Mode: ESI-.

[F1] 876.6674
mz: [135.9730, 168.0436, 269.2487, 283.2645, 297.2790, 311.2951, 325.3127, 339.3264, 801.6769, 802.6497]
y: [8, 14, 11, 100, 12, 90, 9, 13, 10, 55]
label: [null, "C4H11NO4P-", "C17H33O2-", "C18H35O2-", "C19H37O2-", "C20H39O2-", null, "C22H43O2-", null, null]
Interpretation: Best ion formula, uncertain: C48H95NO10P-. Likely class: Glycerophospholipids. Confidence 0.84. It comes off at 1080 s. Energy setting: 30.

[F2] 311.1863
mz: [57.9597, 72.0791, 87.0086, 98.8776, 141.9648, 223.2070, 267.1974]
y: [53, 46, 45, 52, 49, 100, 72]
label: [null, null, "C3H3O3-", null, null, "C15H27O- (C2O4 lost)", "C16H27O3- (CO2 lost)"]
Interpretation: Best ion formula, uncertain: C17H27O5-. Confidence 0.65. The spectrum may be mixed. It comes off at 1080 s. Energy setting: 30.

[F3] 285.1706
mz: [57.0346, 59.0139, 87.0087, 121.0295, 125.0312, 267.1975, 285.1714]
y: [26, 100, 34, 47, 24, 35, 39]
label: ["C3H5O-", "C2H3O2-", "C3H3O3-", "C7H5O2-", null, null, "C15H25O5- precursor"]
Interpretation: Best ion formula, uncertain: C15H25O5-. Confidence 0.62. The spectrum may be mixed. It comes off at 1080 s. Energy setting: 30.

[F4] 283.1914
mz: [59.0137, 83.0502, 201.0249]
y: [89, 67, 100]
label: ["C2H3O2-", "C5H7O-", null]
Interpretation: Composition C16H27O4-; not identified further. This scan alone may not settle the call. Confidence 0.94. The spectrum may be mixed. It comes off at 1080 s. Energy setting: 30.

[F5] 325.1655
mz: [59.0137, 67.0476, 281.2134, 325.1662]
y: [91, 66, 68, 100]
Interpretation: Composition C17H25O6-; not identified further. Another ion of the same compound would help confirm this. The spectrum may be mixed. It comes off at 1080 s. Energy setting: 30.

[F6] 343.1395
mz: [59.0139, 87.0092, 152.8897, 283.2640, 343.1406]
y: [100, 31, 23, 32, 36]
label: ["C2H3O2-", "C3H3O3-", null, null, "C16H23O8- precursor"]
Interpretation: Best ion formula, uncertain: C16H23O8-. This scan alone may not settle the call. Confidence 0.88. The spectrum may be mixed. It comes off at 1080 s. Energy setting: 30.

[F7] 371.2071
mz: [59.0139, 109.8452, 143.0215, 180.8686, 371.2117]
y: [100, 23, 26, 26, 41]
label: ["C2H3O2-", null, null, null, "C19H31O7- precursor"]
Interpretation: Best ion formula, uncertain: C19H31O7-. Confidence 0.85. The spectrum may be mixed. It comes off at 1080 s. Energy setting: 30.

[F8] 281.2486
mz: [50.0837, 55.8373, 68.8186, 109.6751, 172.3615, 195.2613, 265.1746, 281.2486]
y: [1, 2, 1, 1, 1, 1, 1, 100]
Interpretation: Best ion formula, uncertain: C18H33O2-. This scan alone may not settle the call. It comes off at 1081 s. Energy setting: 30.

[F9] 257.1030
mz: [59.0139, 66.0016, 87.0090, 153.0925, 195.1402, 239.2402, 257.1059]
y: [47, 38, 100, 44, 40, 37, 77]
label: ["C2H3O2-", null, "C3H3O3-", "C9H13O2-", null, null, "C12H17O6- precursor"]
Interpretation: Best ion formula, uncertain: C12H17O6-. Confidence 0.60. The spectrum may be mixed. It comes off at 1081 s. Energy setting: 30.

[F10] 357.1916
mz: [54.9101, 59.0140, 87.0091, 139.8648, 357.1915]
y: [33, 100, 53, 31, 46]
label: [null, "C2H3O2-", "C3H3O3-", null, "C18H29O7- precursor"]
Interpretation: Composition C18H29O7-; not identified further. This scan alone may not settle the call. Confidence 0.94. The spectrum may be mixed. It comes off at 1081 s. Energy setting: 30.

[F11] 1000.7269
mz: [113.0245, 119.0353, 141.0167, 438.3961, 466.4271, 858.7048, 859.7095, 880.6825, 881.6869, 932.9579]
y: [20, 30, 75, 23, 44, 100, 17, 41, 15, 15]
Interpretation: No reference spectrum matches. No confident formula. It comes off at 1081 s. Energy setting: 30.

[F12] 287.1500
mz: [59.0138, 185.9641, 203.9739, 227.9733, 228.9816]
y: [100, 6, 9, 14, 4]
label: ["C2H3O2-", null, null, null, null]
Interpretation: Best ion formula, uncertain: C14H23O6-. Confidence 0.57. The spectrum may be mixed. It comes off at 1082 s. Energy setting: 30.

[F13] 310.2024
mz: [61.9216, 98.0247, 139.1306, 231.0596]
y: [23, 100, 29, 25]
label: [null, "C4H4NO2-", null, null]
Interpretation: Best ion formula, uncertain: C17H28NO4-. Another ion of the same compound would help confirm this. Confidence 0.69. It comes off at 1082 s. Energy setting: 30.

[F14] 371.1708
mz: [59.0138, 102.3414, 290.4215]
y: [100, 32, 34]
label: ["C2H3O2-", null, null]
Interpretation: Composition C18H27O8-; not identified further. This scan alone may not settle the call. Confidence 0.97. The spectrum may be mixed. It comes off at 1082 s. Energy setting: 30.

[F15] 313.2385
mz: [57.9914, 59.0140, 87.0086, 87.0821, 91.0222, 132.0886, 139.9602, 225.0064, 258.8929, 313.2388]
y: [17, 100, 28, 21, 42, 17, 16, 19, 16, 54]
label: [null, "C2H3O2-", "C3H3O3-", "C5H11O-", null, null, null, null, null, "C18H33O4- precursor"]
Interpretation: Composition C18H33O4-; not identified further. This scan alone may not settle the call. Confidence 0.96. The spectrum may be mixed. It comes off at 1082 s. Energy setting: 30.

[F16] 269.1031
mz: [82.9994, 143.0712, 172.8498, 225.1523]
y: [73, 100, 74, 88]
label: ["H3O5-", "C7H11O3-", null, null]
Interpretation: Best ion formula, uncertain: C13H17O6-. This scan alone may not settle the call. Confidence 0.86. The spectrum may be mixed. It comes off at 1082 s. Energy setting: 30.

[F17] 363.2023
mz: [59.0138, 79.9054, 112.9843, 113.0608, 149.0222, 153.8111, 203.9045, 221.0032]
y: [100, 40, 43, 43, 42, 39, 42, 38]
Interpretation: Composition C17H31O8-; not identified further. This scan alone may not settle the call. Much of the strong signal is not assigned to this ion. The spectrum may be mixed. It comes off at 1082 s. Energy setting: 30.

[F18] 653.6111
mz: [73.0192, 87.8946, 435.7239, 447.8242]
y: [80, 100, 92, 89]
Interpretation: Reads as inorganic or metal-containing ion. Confidence 0.65. The spectrum may be mixed. It comes off at 1082 s. Energy setting: 30.

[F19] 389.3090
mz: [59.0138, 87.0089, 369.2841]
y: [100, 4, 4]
label: ["C2H3O2-", "C3H3O3-", null]
Interpretation: Best ion formula, uncertain: C22H45O3S-. This scan alone may not settle the call. Confidence 0.71. It comes off at 1082 s. Energy setting: 30.

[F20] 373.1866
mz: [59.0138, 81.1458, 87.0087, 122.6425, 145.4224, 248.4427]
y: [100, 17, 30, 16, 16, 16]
label: ["C2H3O2-", null, "C3H3O3-", null, null, null]
Interpretation: Composition C18H29O8-; not identified further. Confidence 0.99. It comes off at 1082 s. Energy setting: 30.

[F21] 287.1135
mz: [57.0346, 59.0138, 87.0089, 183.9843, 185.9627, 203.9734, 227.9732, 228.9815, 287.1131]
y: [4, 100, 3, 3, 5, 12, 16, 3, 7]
label: [null, "C2H3O2-", null, null, null, null, null, null, "C13H19O7- precursor"]
Interpretation: Best ion formula, uncertain: C13H19O7-. Confidence 0.56. The spectrum may be mixed. It comes off at 1082 s. Energy setting: 30.

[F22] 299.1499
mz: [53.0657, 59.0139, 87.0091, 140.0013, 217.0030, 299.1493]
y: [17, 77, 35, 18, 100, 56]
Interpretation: Best ion formula, uncertain: C15H23O6-. Another ion of the same compound would help confirm this. The spectrum may be mixed. It comes off at 1082 s. Energy setting: 30.

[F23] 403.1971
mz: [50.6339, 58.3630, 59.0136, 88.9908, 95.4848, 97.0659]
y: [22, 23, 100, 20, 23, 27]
label: [null, null, "C2H3O2-", null, null, "C6H9O-"]
Interpretation: Best ion formula, uncertain: C19H31O9-. Confidence 0.53. The spectrum may be mixed. It comes off at 1083 s. Energy setting: 30.

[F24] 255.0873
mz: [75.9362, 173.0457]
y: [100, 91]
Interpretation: Composition C12H15O6-; not identified further. This scan alone may not settle the call. The spectrum may be mixed. It comes off at 1083 s. Energy setting: 30.

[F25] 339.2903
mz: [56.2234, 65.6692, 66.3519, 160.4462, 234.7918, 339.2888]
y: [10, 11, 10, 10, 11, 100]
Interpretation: Best ion formula, uncertain: C21H39O3-. This scan alone may not settle the call. The spectrum may be mixed. It comes off at 1083 s. Energy setting: 30.

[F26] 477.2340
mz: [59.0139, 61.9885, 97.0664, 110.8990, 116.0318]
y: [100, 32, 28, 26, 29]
label: ["C2H3O2-", null, "C6H9O-", null, null]
Interpretation: Composition C22H37O11-; not identified further. This scan alone may not settle the call. Confidence 0.94. It comes off at 1083 s. Energy setting: 30.

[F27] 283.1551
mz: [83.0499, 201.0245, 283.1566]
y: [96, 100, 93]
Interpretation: Composition C15H23O5-; not identified further. This scan alone may not settle the call. The spectrum may be mixed. It comes off at 1083 s. Energy setting: 30.

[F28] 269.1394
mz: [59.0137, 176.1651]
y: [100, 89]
label: ["C2H3O2-", null]
Interpretation: Best ion formula, uncertain: C14H21O5-. This scan alone may not settle the call. Confidence 0.83. The spectrum may be mixed. It comes off at 1083 s. Energy setting: 30.

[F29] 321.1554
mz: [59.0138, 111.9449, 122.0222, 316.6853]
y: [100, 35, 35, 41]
label: ["C2H3O2-", null, null, null]
Interpretation: Best ion formula, uncertain: C14H25O8-. This scan alone may not settle the call. Confidence 0.88. It comes off at 1083 s. Energy setting: 30.

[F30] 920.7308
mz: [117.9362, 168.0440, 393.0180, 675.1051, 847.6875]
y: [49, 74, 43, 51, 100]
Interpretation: Best ion formula, uncertain: C51H100NO12-. What was isolated is the M+2 isotope of that ion. It comes off at 1083 s. Energy setting: 30.

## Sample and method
Source: Caenorhabditis elegans
Acquired on: Thermo Orbitrap ID-X Tribrid
Run details: material: whole worms (day 1 adults); medium: NGM plates with OP50, 51 mM NaCl; genotype: wild type; time: day 1 adult; method: negative mode lipidomics, C18; chromatography: Reversed phase; Thermo Accucore Vanquish C18+ UHPLC (100 x 2.1mm, 1.5um)
Project: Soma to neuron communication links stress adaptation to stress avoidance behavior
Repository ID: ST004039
